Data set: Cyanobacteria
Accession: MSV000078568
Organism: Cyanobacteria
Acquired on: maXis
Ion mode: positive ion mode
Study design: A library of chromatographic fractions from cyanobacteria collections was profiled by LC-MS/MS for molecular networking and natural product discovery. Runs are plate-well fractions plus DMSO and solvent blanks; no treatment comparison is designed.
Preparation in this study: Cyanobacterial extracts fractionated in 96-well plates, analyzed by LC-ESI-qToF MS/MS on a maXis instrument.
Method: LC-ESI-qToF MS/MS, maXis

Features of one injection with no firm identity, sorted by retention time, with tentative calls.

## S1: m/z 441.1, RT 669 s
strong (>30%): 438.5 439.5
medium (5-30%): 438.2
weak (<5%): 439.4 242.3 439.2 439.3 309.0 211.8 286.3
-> Likely inorganic or metal-containing ion. Estimated probability 0.80.

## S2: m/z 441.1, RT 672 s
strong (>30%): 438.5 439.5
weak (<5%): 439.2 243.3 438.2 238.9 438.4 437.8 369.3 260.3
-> Likely inorganic or metal-containing ion. Estimated probability 0.80.

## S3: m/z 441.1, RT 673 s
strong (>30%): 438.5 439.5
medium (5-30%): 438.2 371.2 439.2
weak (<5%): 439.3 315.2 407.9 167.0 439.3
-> Likely inorganic or metal-containing ion. Estimated probability 0.80.
